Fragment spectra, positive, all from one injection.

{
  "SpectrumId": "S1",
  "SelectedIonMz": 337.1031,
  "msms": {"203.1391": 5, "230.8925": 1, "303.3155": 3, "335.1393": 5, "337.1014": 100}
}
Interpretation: Tentative composition C18H18NaO5+. Another ion of the same compound would help confirm this. tR 570 s.

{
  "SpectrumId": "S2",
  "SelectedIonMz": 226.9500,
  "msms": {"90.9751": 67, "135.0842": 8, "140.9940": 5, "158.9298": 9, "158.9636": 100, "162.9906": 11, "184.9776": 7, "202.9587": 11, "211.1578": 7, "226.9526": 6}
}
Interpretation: Likely inorganic or metal-containing ion. Confidence 0.80. tR 596 s.

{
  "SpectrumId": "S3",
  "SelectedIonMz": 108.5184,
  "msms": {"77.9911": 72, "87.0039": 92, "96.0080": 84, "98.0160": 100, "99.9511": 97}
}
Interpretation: Likely inorganic or metal-containing ion. A better scan would help confirm this. Confidence 0.76. tR 600 s.

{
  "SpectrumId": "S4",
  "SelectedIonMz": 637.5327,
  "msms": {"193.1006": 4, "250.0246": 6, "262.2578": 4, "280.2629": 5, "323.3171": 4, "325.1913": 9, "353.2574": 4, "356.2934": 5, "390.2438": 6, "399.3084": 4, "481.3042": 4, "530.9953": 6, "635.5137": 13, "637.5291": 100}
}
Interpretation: Tentative composition C39H71O6+. What was isolated is the M+2 isotope of that ion. tR 581 s.

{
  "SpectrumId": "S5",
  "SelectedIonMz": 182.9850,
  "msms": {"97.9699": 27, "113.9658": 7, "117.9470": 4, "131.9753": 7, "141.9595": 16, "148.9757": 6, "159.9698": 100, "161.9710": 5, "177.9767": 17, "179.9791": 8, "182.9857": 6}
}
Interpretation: Likely inorganic or metal-containing ion. Confidence 0.80. tR 600 s.

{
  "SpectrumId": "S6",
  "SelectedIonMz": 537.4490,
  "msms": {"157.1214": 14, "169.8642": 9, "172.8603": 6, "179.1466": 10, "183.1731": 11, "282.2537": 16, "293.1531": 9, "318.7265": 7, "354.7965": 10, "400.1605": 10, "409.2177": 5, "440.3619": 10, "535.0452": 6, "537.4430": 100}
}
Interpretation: Formula candidates: C33H61O5+ (38% of fragment height). tR 589 s.

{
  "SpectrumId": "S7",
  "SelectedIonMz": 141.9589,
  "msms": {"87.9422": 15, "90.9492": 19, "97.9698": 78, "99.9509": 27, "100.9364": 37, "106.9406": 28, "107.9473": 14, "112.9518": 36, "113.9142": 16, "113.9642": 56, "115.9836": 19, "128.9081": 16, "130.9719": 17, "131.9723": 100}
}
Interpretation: Likely inorganic or metal-containing ion. A better scan would help confirm this. Confidence 0.78. tR 600 s.

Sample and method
Source: Homo sapiens
Mass spectrometer: maXis
Study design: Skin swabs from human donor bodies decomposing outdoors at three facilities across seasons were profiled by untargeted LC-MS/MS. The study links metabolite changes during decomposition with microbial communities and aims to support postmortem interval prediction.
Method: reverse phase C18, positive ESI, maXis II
Clinical group: deceased
Treatment: decomposition of donor body outdoors
Extract: 80% methanol
Material: skin swab
Project: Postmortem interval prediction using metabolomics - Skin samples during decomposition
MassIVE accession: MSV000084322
